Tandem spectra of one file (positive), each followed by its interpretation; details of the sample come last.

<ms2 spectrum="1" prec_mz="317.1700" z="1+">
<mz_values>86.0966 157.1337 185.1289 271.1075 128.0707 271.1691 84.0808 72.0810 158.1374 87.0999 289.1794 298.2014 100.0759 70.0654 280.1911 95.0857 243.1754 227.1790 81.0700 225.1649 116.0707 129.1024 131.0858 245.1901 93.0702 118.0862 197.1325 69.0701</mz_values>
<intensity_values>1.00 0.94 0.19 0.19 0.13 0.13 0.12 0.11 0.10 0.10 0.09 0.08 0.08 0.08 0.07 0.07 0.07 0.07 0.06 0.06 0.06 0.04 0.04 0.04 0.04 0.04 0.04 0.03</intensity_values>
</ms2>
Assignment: Mass differences fit C5H8O4 to 185.1289. Ion C14H25N2O6+, likely [M+H]+ of C14H24N2O6; structure open. Class: Carboxylic acids and derivatives. Observed at 158 s.

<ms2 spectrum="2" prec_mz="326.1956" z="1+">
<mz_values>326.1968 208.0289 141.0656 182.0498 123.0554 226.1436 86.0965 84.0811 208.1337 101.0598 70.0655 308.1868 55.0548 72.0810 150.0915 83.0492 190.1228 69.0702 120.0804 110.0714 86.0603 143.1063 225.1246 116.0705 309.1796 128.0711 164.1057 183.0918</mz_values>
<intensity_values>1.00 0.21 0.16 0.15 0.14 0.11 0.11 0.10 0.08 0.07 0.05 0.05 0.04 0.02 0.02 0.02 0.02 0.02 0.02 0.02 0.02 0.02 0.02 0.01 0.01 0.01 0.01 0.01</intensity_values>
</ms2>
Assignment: Ion formula probably C17H28NO5+. This ion alone may not settle the call. Observed at 159 s.

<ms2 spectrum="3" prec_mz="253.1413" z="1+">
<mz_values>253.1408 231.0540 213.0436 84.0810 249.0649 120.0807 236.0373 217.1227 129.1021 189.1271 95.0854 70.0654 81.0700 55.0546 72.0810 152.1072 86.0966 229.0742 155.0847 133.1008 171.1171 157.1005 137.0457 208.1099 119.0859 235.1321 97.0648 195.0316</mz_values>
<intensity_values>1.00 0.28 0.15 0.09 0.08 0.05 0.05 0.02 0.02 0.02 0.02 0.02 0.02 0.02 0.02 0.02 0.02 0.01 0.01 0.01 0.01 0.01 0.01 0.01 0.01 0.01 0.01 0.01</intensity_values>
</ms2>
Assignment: Low-mass fragments fit 129.1021 C6H13N2O+, 120.0807 C8H10N+, 84.0810 C5H10N+. Possible markers: 120.0807 (phenylalanine immonium), 84.0810 (lysine or pipecolate immonium). Observed at 162 s.

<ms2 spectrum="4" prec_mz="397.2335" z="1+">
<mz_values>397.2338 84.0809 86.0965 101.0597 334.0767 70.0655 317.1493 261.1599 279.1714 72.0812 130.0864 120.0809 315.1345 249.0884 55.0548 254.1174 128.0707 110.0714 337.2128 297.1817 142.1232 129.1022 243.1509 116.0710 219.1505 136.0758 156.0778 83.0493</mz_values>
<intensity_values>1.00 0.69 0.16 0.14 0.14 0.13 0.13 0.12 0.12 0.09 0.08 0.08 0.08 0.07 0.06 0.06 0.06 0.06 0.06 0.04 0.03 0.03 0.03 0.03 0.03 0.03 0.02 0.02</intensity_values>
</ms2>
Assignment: Low-mass fragments fit 101.0597 C5H9O2+, 86.0965 C5H12N+, 84.0809 C5H10N+. Possible markers: 86.0965 (leucine or isoleucine immonium), 84.0809 (lysine or pipecolate immonium). Ranked ion formulas (unconfirmed): C20H33N2O6+ (score 0.31, explains 78%); C19H30N6NaO2+ (score 0.21, explains 90%). Observed at 163 s.

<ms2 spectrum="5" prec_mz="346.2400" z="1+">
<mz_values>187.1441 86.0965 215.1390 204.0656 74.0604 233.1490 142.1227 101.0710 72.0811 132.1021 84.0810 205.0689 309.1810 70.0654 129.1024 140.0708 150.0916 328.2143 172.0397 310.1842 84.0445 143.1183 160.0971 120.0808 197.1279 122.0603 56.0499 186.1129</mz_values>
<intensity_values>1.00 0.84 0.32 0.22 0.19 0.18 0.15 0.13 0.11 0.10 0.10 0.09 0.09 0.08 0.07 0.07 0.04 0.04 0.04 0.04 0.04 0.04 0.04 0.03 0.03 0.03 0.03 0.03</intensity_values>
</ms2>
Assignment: Low-mass fragments fit 142.1227 C8H16NO+, 86.0965 C5H12N+, 74.0604 C3H8NO+. Possible markers: 86.0965 (leucine or isoleucine immonium). Observed at 163 s.

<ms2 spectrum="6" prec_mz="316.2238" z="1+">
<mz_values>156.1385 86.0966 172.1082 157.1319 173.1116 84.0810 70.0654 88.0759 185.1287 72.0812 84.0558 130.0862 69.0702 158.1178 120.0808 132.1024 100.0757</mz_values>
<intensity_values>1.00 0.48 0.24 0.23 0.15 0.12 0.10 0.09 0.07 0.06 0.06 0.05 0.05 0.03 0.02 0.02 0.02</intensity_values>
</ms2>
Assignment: Ion formula probably C15H30N3O4+. Observed at 167 s.
Structure candidates for C15H29N3O4 [M+H]+, most likely first: 0.22 Leu-Ala-Leu, CC(C)CC(N)C(=O)NC(C)C(=O)NC(CC(C)C)C(=O)O; 0.06 Ile-Ala-Ile, CCC(C)C(N)C(=O)NC(C)C(=O)NC(C(=O)O)C(C)CC; 0.04 Leu-Ala-Ile, CCC(C)C(NC(=O)C(C)NC(=O)C(N)CC(C)C)C(=O)O; 0.04 Ala-Ile-Ile, CCC(C)C(NC(=O)C(NC(=O)C(C)N)C(C)CC)C(=O)O; 0.03 Ile-Ala-Leu, CCC(C)C(N)C(=O)NC(C)C(=O)NC(CC(C)C)C(=O)O; 0.61 something else

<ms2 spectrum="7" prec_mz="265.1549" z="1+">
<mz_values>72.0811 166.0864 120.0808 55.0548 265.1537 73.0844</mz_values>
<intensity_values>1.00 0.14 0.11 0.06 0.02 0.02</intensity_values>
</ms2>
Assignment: Likely Valylphenylalanine, CC(C)C(N)C(=O)NC(Cc1ccccc1)C(=O)O or a close isomer (C14H20N2O3, [M+H]+). Observed at 168 s.
Structure candidates for C14H20N2O3 [M+H]+, most likely first: 0.38 Valylphenylalanine, CC(C)C(N)C(=O)NC(Cc1ccccc1)C(=O)O; 0.62 something else

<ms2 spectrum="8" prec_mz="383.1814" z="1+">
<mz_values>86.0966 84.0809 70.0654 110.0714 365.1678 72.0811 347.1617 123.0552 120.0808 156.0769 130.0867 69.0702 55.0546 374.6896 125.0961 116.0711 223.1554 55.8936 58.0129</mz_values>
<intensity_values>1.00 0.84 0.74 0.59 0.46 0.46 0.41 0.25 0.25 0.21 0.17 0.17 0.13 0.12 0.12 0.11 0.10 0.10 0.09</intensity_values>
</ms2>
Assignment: Mass differences fit 2 H2O to 347.1617. Low-mass fragments fit 86.0966 C5H12N+, 84.0809 C5H10N+, 70.0654 C4H8N+. Possible markers: 86.0966 (leucine or isoleucine immonium), 84.0809 (lysine or pipecolate immonium), 70.0654 (proline immonium). Observed at 169 s.

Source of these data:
Organism: Mus musculus
Acquired on: Q Exactive
Study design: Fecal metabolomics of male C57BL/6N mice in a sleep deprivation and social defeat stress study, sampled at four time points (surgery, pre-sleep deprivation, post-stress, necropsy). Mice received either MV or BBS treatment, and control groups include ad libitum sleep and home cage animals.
Latitude and longitude as deposited: 42.06 N, 87.67 W
Time: necropsy
Sleep: sleep deprivation
Material: stool
Treatment: MV
Extract: methanol-water (1:1)
Method: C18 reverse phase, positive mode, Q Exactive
Strain: C57BL/6N
Data set: ONR Primary - Stool
Accession: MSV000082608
